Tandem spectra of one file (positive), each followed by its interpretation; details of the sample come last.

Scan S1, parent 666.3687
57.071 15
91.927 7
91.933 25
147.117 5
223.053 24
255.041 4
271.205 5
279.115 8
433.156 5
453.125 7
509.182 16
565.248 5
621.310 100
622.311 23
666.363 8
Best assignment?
Precursor loses C2H7N to 621.310. Low-mass fragments fit 57.071 C4H9+. Eluted at 6.7 min.

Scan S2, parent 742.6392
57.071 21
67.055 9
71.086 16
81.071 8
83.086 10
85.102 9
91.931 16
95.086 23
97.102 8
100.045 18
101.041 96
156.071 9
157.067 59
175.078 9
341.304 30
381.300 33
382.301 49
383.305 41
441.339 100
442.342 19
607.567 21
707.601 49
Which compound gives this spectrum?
Precursor loses H2O + NH3 to 707.601. Low-mass fragments fit 97.102 C7H13+, 95.086 C7H11+, 85.102 C6H13+, 83.086 C6H11+, 81.071 C6H9+, 71.086 C5H11+, 67.055 C5H7+, 57.071 C4H9+. Eluted at 6.6 min.

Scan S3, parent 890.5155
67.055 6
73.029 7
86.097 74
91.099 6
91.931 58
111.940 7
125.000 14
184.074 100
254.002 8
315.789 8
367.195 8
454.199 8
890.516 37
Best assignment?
Low-mass fragments fit 86.097 C5H12N+, 73.029 C3H5O2+, 67.055 C5H7+. Eluted at 12.0 min.

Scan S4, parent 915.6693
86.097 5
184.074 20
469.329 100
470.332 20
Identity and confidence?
Best ion formula, uncertain: C56H92NaO8+. Eluted at 9.8 min.
Peak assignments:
- 469.329 C28H46NaO4+

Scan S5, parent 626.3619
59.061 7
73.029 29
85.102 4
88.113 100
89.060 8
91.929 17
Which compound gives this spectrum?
Low-mass fragments fit 89.060 C4H9O2+, 88.113 C5H14N+, 73.029 C3H5O2+, 59.061 C2H7N2+. Eluted at 4.7 min.

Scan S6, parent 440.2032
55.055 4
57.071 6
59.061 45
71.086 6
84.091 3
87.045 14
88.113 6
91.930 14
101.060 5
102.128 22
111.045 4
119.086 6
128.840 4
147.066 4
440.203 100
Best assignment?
Low-mass fragments fit 119.086 C9H11+, 102.128 C6H16N+, 88.113 C5H14N+, 87.045 C4H7O2+, 71.086 C5H11+, 59.061 C2H7N2+, 57.071 C4H9+, 55.055 C4H7+. Eluted at 2.2 min.

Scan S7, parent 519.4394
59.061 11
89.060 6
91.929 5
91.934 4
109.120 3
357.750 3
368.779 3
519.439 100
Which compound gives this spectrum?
Composition C31H60NaO4+; not identified further. Another ion of the same compound would help confirm this. Eluted at 0.6 min.

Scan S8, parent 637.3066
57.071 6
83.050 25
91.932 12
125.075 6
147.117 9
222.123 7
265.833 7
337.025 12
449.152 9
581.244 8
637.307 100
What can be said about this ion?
Best ion formula, uncertain: C23H46N6NaO13+. Likely class: Organooxygen compounds. Eluted at 5.3 min.
Peak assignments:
- 57.071 C4H9+
- 83.050 C5H7O+
- 147.117 C11H15+
- 222.123 C9H17N3NaO2+
- 581.244 C19H38N6NaO13+ (C4H8 lost)
- 637.307 precursor

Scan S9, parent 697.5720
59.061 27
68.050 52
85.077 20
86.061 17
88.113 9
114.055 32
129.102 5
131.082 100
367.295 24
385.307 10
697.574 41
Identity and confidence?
Low-mass fragments fit 131.082 C5H11N2O2+, 114.055 C5H8NO2+, 88.113 C5H14N+, 86.061 C4H8NO+, 85.077 C4H9N2+, 68.050 C4H6N+, 59.061 C2H7N2+. Formula candidates: C40H77N2O7+, score 0.18. Eluted at 12.4 min.

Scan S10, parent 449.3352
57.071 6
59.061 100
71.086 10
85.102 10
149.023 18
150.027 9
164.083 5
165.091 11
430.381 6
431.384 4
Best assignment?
Low-mass fragments fit 85.102 C6H13+, 71.086 C5H11+, 59.061 C2H7N2+, 57.071 C4H9+. Formula candidates: C26H45N2O4+, score 0.15. Eluted at 9.9 min.

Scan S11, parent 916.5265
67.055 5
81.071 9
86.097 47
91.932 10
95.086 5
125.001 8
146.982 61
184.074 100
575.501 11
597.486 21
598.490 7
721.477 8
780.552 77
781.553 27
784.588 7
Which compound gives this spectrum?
Low-mass fragments fit 86.097 C5H12N+, 81.071 C6H9+. Eluted at 12.5 min.

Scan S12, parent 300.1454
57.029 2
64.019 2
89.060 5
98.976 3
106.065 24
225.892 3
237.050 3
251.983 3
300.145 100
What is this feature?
Low-mass fragments fit 106.065 C7H8N+, 89.060 C4H9O2+, 64.019 C4H2N+. Formula candidates: C14H22NO6+, score 0.24; C14H23ClN3O2+, score 0.20. Eluted at 1.6 min.

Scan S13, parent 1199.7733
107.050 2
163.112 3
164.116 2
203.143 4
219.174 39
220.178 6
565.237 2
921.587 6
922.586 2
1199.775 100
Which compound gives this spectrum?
Tentatively Antioxidant 1010, CC(C)(C)c1cc(CCC(=O)OCC(COC(=O)CCc2cc(C(C)(C)C)c(O)c(C(C)(C)C)c2)(COC(=O)CCc2cc(C(C)(C)C)c(O)c(C(C)(C)C)c2)COC(=O)CCc2cc(C(C)(C)C)c(O)c(C(C)(C)C)c2)cc(C(C)(C)C)c1O (C73H108O12, [M+Na]+). Eluted at 12.4 min.
Peak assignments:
- 107.050 C7H7O+
- 163.112 C11H15O+
- 1199.775 precursor
Structure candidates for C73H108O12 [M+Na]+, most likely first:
- 0.70 Antioxidant 1010, CC(C)(C)c1cc(CCC(=O)OCC(COC(=O)CCc2cc(C(C)(C)C)c(O)c(C(C)(C)C)c2)(COC(=O)CCc2cc(C(C)(C)C)c(O)c(C(C)(C)C)c2)COC(=O)CCc2cc(C(C)(C)C)c(O)c(C(C)(C)C)c2)cc(C(C)(C)C)c1O
- 0.30 none of these

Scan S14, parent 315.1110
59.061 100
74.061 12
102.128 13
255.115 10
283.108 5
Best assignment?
Low-mass fragments fit 102.128 C6H16N+, 74.061 C3H8NO+, 59.061 C2H7N2+. Eluted at 1.8 min.

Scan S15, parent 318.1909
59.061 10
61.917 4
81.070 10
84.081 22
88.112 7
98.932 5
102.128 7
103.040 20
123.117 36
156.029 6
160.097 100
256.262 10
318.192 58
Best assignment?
Best ion formula, uncertain: C15H28NO6+. This scan alone may not settle the call. Eluted at 2.3 min.
Peak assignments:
- 81.070 C6H9+
- 103.040 C4H7O3+
- 123.117 C9H15+
- 156.029 C6H6NO4+
- 160.097 C7H14NO3+
- 318.192 precursor

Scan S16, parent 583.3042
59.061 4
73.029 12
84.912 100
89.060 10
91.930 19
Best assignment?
Low-mass fragments fit 89.060 C4H9O2+, 73.029 C3H5O2+. Eluted at 10.6 min.

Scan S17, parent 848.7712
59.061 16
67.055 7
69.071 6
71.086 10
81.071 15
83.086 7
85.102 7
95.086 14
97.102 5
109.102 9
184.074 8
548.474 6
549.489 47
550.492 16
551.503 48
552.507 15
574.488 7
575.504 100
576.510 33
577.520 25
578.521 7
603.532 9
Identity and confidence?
Best ion formula, uncertain: C48H102N3O8+. Another ion of the same compound would help confirm this. Eluted at 6.2 min.
Peak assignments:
- 59.061 C2H7N2+
- 67.055 C5H7+
- 69.071 C5H9+
- 71.086 C5H11+
- 81.071 C6H9+
- 83.086 C6H11+
- 85.102 C6H13+
- 95.086 C7H11+
- 97.102 C7H13+
- 109.102 C8H13+
- 549.489 C30H65N2O6+
- 575.504 C32H67N2O6+
- 577.520 C32H69N2O6+
- 603.532 C34H71N2O6+

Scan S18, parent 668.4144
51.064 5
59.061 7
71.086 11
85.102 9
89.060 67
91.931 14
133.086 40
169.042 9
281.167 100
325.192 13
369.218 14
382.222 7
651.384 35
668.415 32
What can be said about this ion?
Low-mass fragments fit 89.060 C4H9O2+, 85.102 C6H13+, 71.086 C5H11+, 59.061 C2H7N2+. Formula candidates: C32H63NO11P+, score 0.42; C34H58N3O10+, score 0.08. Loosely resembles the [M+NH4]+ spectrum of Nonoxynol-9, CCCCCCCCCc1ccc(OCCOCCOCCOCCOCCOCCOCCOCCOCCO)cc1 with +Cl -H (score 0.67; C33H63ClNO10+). Eluted at 3.4 min.

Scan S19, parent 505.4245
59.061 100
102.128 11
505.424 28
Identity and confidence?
Best ion formula, uncertain: C30H58NaO4+. Another ion of the same compound would help confirm this. Some main peaks are unassigned, so the spectrum may be mixed. Eluted at 5.2 min.

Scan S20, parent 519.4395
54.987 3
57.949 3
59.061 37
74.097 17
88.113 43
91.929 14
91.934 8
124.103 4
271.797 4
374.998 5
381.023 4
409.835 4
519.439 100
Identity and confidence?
Composition C31H60NaO4+; not identified further. Another ion of the same compound would help confirm this. Some main peaks are unassigned, so the spectrum may be mixed. Eluted at 8.5 min.

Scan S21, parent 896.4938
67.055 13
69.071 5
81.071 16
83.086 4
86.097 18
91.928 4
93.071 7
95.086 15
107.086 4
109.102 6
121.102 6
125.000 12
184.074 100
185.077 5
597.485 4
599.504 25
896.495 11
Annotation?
Low-mass fragments fit 121.102 C9H13+, 109.102 C8H13+, 95.086 C7H11+, 93.071 C7H9+, 86.097 C5H12N+, 81.071 C6H9+, 67.055 C5H7+. Eluted at 10.9 min.

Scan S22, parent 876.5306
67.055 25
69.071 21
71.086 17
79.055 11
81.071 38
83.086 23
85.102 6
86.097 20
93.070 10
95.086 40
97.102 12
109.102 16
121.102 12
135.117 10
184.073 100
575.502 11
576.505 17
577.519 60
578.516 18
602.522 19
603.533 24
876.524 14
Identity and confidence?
Low-mass fragments fit 135.117 C10H15+, 121.102 C9H13+, 109.102 C8H13+, 97.102 C7H13+, 95.086 C7H11+, 93.070 C7H9+, 86.097 C5H12N+, 85.102 C6H13+, 83.086 C6H11+, 81.071 C6H9+, 79.055 C6H7+, 71.086 C5H11+, 69.071 C5H9+, 67.055 C5H7+. Eluted at 7.4 min.

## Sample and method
Organism: Homo sapiens
Instrument: Q-Exactive
Preparation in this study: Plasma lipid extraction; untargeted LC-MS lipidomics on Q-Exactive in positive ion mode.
Method: positive mode LC-MS, Q-Exactive
Clinical group: early-stage lung cancer
Material: plasma
Data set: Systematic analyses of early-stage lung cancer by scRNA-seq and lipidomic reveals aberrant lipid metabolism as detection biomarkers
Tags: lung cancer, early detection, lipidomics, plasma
